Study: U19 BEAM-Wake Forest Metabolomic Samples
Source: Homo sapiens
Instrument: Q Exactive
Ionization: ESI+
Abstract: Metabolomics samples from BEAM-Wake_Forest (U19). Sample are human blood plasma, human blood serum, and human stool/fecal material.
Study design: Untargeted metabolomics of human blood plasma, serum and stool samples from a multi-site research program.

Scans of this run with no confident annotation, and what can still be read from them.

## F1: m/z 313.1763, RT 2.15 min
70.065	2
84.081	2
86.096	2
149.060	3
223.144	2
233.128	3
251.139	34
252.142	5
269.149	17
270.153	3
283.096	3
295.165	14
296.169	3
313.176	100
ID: Ion formula probably C15H25N2O5+. This ion alone may not settle the call. Estimated probability 0.68.
Peak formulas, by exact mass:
m/z 70.065 C4H8N+
m/z 84.081 C5H10N+
m/z 86.096 C5H12N+
m/z 149.060 C9H9O2+ (C6H16N2O3 lost)
m/z 223.144 C12H19N2O2+ (C3H6O3 lost)
m/z 233.128 C13H17N2O2+ (C2H8O3 lost)
m/z 251.139 C13H19N2O3+ (C2H6O2 lost)
m/z 269.149 C13H21N2O4+ (C2H4O lost)
m/z 295.165 C15H23N2O4+ (H2O lost)
m/z 313.176 precursor

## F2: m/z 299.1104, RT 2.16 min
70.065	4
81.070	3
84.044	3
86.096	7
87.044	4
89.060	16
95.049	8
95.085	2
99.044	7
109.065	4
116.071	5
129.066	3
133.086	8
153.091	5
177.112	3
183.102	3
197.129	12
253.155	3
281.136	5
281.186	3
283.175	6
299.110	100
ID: Fragments with one fitting formula: 133.086 C6H13O3+, 129.066 C5H9N2O2+, 116.071 C5H10NO2+, 109.065 C7H9O+, 99.044 C5H7O2+, 95.085 C7H11+, 95.049 C6H7O+, 89.060 C4H9O2+, 87.044 C4H7O2+, 86.096 C5H12N+, 84.044 C4H6NO+, 81.070 C6H9+, 70.065 C4H8N+. Commonly read as 133.086 (polyethylene glycol unit), 89.060 (polyethylene glycol unit), 86.096 (leucine or isoleucine immonium), though other structures fit.

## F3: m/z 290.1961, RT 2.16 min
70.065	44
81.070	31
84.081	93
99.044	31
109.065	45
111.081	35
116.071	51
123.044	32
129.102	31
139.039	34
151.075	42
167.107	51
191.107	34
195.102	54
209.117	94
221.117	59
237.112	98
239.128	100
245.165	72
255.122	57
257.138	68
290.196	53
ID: Ion formula probably C14H28NO5+. A better scan would help confirm this. Estimated probability 0.81.
Peak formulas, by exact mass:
m/z 70.065 C4H8N+
m/z 81.070 C6H9+
m/z 84.081 C5H10N+
m/z 99.044 C5H7O2+ (C9H21NO3 lost)
m/z 109.065 C7H9O+ (C7H19NO4 lost)
m/z 111.081 C7H11O+ (C7H17NO4 lost)
m/z 116.071 C5H10NO2+ (C9H18O3 lost)
m/z 123.044 C7H7O2+ (C7H21NO3 lost)
m/z 139.039 C7H7O3+ (C7H21NO2 lost)
m/z 151.075 C9H11O2+ (C5H17NO3 lost)
m/z 191.107 C12H15O2+ (C2H13NO3 lost)
m/z 195.102 C11H15O3+ (C3H13NO2 lost)
m/z 209.117 C12H17O3+ (C2H11NO2 lost)
m/z 290.196 precursor

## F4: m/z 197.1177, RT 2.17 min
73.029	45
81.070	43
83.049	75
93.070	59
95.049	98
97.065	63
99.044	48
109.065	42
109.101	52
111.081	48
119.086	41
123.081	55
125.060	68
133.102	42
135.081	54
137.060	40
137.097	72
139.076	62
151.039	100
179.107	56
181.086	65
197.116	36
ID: The ion is C11H17O3+. Estimated probability 0.93.
Peak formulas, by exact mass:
m/z 73.029 C3H5O2+ (C8H12O lost)
m/z 81.070 C6H9+ (C5H8O3 lost)
m/z 83.049 C5H7O+ (C6H10O2 lost)
m/z 93.070 C7H9+ (C4H8O3 lost)
m/z 95.049 C6H7O+ (C5H10O2 lost)
m/z 97.065 C6H9O+ (C5H8O2 lost)
m/z 99.044 C5H7O2+ (C6H10O lost)
m/z 109.065 C7H9O+ (C4H8O2 lost)
m/z 109.101 C8H13+ (C3H4O3 lost)
m/z 111.081 C7H11O+ (C4H6O2 lost)
m/z 119.086 C9H11+ (C2H6O3 lost)
m/z 123.081 C8H11O+ (C3H6O2 lost)
m/z 125.060 C7H9O2+ (C4H8O lost)
m/z 133.102 C10H13+ (CH2O2 + H2O lost)
m/z 135.081 C9H11O+ (C2H6O2 lost)
m/z 137.060 C8H9O2+ (C3H8O lost)
m/z 137.097 C9H13O+ (C2H4O2 lost)
m/z 139.076 C8H11O2+ (C3H6O lost)
m/z 179.107 C11H15O2+ (H2O lost)
m/z 181.086 C10H13O3+ (CH4 lost)
m/z 197.116 precursor

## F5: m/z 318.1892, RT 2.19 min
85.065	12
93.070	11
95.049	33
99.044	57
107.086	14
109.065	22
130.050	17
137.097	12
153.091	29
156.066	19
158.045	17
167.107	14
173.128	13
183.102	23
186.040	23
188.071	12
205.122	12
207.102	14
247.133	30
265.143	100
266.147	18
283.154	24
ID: Fragments with one fitting formula: 173.128 C8H17N2O2+, 137.097 C9H13O+, 109.065 C7H9O+, 107.086 C8H11+, 99.044 C5H7O2+, 95.049 C6H7O+, 93.070 C7H9+, 85.065 C5H9O+.

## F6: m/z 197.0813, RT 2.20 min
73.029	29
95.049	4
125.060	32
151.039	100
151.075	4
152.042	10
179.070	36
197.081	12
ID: Tentatively beta-Hydroxypropiovanillone, COc1cc(C(=O)CCO)ccc1O (C10H12O4, [M+H]+). Estimated probability 0.56.
Peak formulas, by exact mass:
m/z 73.029 C3H5O2+ (C7H8O2 lost)
m/z 95.049 C6H7O+ (C4H6O3 lost)
m/z 125.060 C7H9O2+ (C3H4O2 lost)
m/z 151.039 C8H7O3+ (C2H6O lost)
m/z 151.075 C9H11O2+ (CH2O2 lost)
m/z 179.070 C10H11O3+ (H2O lost)
m/z 197.081 precursor
Ranked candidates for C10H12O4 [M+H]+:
beta-Hydroxypropiovanillone, COc1cc(C(=O)CCO)ccc1O 56%
3-hydroxy-1-(3-hydroxy-4-methoxyphenyl)propan-1-one, COc1ccc(C(=O)CCO)cc1O 3%
not listed 41%

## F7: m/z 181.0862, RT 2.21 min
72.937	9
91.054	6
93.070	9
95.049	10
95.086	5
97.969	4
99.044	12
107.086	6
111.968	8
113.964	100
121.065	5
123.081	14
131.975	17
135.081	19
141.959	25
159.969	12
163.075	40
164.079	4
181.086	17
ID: The ion is C10H13O3+. Some main peaks are unassigned, so the spectrum may be mixed.

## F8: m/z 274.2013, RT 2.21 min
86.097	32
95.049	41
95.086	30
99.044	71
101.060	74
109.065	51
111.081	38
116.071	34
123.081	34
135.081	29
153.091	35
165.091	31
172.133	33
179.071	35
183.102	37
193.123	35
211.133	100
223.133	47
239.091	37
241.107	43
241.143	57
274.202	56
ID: Ion formula probably C14H28NO4+. A better scan would help confirm this. Estimated probability 0.79.
Peak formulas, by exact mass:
m/z 86.097 C5H12N+ (C9H16O4 lost)
m/z 95.049 C6H7O+ (C8H21NO3 lost)
m/z 95.086 C7H11+ (C7H17NO4 lost)
m/z 99.044 C5H7O2+ (C9H21NO2 lost)
m/z 101.060 C5H9O2+ (C9H19NO2 lost)
m/z 109.065 C7H9O+ (C7H19NO3 lost)
m/z 111.081 C7H11O+ (C7H17NO3 lost)
m/z 116.071 C5H10NO2+ (C9H18O2 lost)
m/z 123.081 C8H11O+ (C6H17NO3 lost)
m/z 135.081 C9H11O+ (C5H17NO3 lost)
m/z 172.133 C9H18NO2+ (C5H10O2 lost)
m/z 193.123 C12H17O2+ (C2H11NO2 lost)
m/z 211.133 C12H19O3+ (C2H9NO lost)
m/z 274.202 precursor

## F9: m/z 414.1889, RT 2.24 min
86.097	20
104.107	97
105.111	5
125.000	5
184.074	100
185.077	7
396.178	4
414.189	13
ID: Tentatively the lipid LPC 8:1;O2 (C16H32NO9P, [M+H]+). Estimated probability 0.68.
Peak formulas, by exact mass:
m/z 86.097 C5H12N+
m/z 104.107 C5H14NO+
m/z 125.000 C2H6O4P+
m/z 184.074 C5H15NO4P+
m/z 396.178 C16H31NO8P+ (H2O lost)
m/z 414.189 precursor

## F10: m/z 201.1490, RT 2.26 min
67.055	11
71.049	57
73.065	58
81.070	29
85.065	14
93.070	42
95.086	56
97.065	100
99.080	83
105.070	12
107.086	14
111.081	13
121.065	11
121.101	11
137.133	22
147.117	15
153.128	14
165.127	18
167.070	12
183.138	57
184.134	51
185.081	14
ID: Ion C11H21O3+, likely [M+H]+ of C11H20O3; structure open. Estimated probability 0.85.
Peak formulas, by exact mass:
m/z 67.055 C5H7+ (C6H14O3 lost)
m/z 71.049 C4H7O+ (C7H14O2 lost)
m/z 73.065 C4H9O+ (C7H12O2 lost)
m/z 81.070 C6H9+ (C5H12O3 lost)
m/z 85.065 C5H9O+ (C6H12O2 lost)
m/z 93.070 C7H9+ (C4H12O3 lost)
m/z 95.086 C7H11+ (C4H10O3 lost)
m/z 97.065 C6H9O+ (C5H12O2 lost)
m/z 99.080 C6H11O+ (C5H10O2 lost)
m/z 105.070 C8H9+ (C3H12O3 lost)
m/z 107.086 C8H11+ (C3H10O3 lost)
m/z 111.081 C7H11O+ (C4H10O2 lost)
m/z 121.065 C8H9O+ (C3H12O2 lost)
m/z 121.101 C9H13+ (C2H8O3 lost)
m/z 137.133 C10H17+ (CH2O2 + H2O lost)
m/z 147.117 C11H15+ (3 H2O lost)
m/z 153.128 C10H17O+ (CH4O2 lost)
m/z 165.127 C11H17O+ (2 H2O lost)
m/z 183.138 C11H19O2+ (H2O lost)

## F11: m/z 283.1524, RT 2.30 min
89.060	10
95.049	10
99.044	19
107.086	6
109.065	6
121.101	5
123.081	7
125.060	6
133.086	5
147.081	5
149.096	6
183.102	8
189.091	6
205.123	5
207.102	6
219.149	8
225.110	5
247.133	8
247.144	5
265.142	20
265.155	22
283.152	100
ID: Ion formula probably C13H24NaO5+. A better scan would help confirm this. Estimated probability 0.77.
Peak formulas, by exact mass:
m/z 89.060 C4H9O2+ (C9H15NaO3 lost)
m/z 95.049 C6H7O+ (C7H17NaO4 lost)
m/z 99.044 C5H7O2+ (C8H17NaO3 lost)
m/z 107.086 C8H11+ (C5H13NaO5 lost)
m/z 109.065 C7H9O+ (C6H15NaO4 lost)
m/z 121.101 C9H13+ (C4H11NaO5 lost)
m/z 123.081 C8H11O+ (C5H13NaO4 lost)
m/z 125.060 C7H9O2+ (C6H15NaO3 lost)
m/z 133.086 C6H13O3+ (C7H11NaO2 lost)
m/z 147.081 C10H11O+ (C3H13NaO4 lost)
m/z 149.096 C10H13O+ (C3H11NaO4 lost)
m/z 183.102 C10H15O3+ (C3H9NaO2 lost)
m/z 205.123 C13H17O2+ (H7NaO3 lost)
m/z 225.110 C10H18NaO4+ (C3H6O lost)
m/z 265.142 C13H22NaO4+ (H2O lost)
m/z 283.152 precursor

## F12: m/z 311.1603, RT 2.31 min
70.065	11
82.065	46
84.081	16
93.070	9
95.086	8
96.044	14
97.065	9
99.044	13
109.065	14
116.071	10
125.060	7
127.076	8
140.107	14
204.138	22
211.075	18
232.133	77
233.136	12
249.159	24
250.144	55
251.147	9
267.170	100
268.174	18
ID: Ion C15H23N2O5+, likely [M+H]+ of C15H22N2O5; structure open. A better scan would help confirm this. Estimated probability 0.72.
Peak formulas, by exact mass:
m/z 70.065 C4H8N+
m/z 82.065 C5H8N+
m/z 84.081 C5H10N+
m/z 93.070 C7H9+
m/z 95.086 C7H11+
m/z 96.044 C5H6NO+
m/z 97.065 C6H9O+
m/z 99.044 C5H7O2+
m/z 109.065 C7H9O+
m/z 116.071 C5H10NO2+ (C10H13NO3 lost)
m/z 125.060 C7H9O2+ (C8H14N2O3 lost)
m/z 127.076 C7H11O2+ (C8H12N2O3 lost)
m/z 140.107 C8H14NO+ (C7H9NO4 lost)
m/z 204.138 C13H18NO+ (C2H5NO4 lost)
m/z 211.075 C14H11O2+ (CH12N2O3 lost)
m/z 232.133 C14H18NO2+ (CH5NO3 lost)
m/z 249.159 C14H21N2O2+ (CH2O3 lost)
m/z 250.144 C14H20NO3+ (CH3NO2 lost)
m/z 267.170 C14H23N2O3+ (CO2 lost)

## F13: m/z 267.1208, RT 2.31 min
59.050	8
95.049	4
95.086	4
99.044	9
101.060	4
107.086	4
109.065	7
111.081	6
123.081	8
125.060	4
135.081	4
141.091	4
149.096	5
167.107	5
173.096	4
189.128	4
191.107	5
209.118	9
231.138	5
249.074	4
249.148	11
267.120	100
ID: Fragments with one fitting formula: 141.091 C8H13O2+, 125.060 C7H9O2+, 123.081 C8H11O+, 111.081 C7H11O+, 109.065 C7H9O+, 107.086 C8H11+, 101.060 C5H9O2+, 99.044 C5H7O2+, 95.086 C7H11+, 95.049 C6H7O+, 59.050 C3H7O+.

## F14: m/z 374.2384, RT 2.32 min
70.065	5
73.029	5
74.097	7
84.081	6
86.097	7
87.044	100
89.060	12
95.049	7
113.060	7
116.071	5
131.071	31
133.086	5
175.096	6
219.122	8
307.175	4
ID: Ion formula probably C15H36NO9+. Estimated probability 0.66.
Peak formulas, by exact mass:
m/z 73.029 C3H5O2+
m/z 87.044 C4H7O2+
m/z 89.060 C4H9O2+
m/z 95.049 C6H7O+
m/z 113.060 C6H9O2+
m/z 131.071 C6H11O3+
m/z 133.086 C6H13O3+
m/z 175.096 C8H15O4+ (C7H21NO5 lost)
m/z 307.175 C14H27O7+ (CH9NO2 lost)
Ranked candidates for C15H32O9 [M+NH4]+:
COC(O)COCCOCCOCCOCCOCCOCCO 41%
not listed 59%

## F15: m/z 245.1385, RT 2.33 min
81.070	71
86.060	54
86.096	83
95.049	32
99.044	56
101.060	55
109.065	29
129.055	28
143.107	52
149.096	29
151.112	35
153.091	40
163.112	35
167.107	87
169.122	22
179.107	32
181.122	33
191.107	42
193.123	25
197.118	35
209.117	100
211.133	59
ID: Neutral losses: 2 H2O to 209.117, 3 H2O to 191.107, CH2O2 + H2O to 181.122. Fragments with one fitting formula: 169.122 C10H17O2+, 151.112 C10H15O+, 143.107 C8H15O2+, 129.055 C6H9O3+, 109.065 C7H9O+, 101.060 C5H9O2+, 99.044 C5H7O2+, 95.049 C6H7O+, 86.096 C5H12N+, 86.060 C4H8NO+, 81.070 C6H9+. Commonly read as 86.096 (leucine or isoleucine immonium), though other structures fit.
